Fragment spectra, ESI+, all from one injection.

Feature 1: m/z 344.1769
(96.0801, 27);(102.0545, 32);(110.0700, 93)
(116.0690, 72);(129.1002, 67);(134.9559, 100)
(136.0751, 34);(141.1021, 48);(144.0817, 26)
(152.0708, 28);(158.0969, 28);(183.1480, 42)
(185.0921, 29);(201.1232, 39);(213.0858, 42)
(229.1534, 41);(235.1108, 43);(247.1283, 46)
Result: Fragments with one fitting formula: 116.0690 C5H10NO2+, 102.0545 C4H8NO2+. Retention time: 2.4 min.

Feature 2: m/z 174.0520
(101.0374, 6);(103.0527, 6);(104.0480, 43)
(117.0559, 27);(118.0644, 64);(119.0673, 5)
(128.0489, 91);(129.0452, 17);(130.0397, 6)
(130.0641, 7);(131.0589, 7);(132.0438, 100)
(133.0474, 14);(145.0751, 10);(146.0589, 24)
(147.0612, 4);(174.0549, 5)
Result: Tentative formulas, best first: C10H8NO2+, score 0.87. Top candidate: [M+H]+ of C10H7NO2. If C10H8NO2+: peaks explained: 146.0589 C9H8NO+, 132.0438 C8H6NO+, 130.0641 C9H8N+, 128.0489 C9H6N+, 118.0644 C8H8N+, 104.0480 C7H6N+, 103.0527 C8H7+, 101.0374 C8H5+. Retention time: 3.3 min.

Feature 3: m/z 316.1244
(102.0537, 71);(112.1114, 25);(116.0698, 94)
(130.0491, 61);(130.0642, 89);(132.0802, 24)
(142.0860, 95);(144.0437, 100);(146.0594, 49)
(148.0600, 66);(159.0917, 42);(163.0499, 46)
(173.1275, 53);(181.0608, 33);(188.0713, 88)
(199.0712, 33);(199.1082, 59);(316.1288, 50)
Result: Fragments with one fitting formula: 116.0698 C5H10NO2+, 112.1114 C7H14N+, 102.0537 C4H8NO2+. Retention time: 3.3 min.

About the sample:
Sample origin: Photorhabdus or Xenorhabdus
Acquired on: impact
Preparation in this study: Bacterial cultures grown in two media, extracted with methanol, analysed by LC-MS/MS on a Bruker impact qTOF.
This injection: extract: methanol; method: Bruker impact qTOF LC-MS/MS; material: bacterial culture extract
Study: PhotoXeno Thai screen
Repository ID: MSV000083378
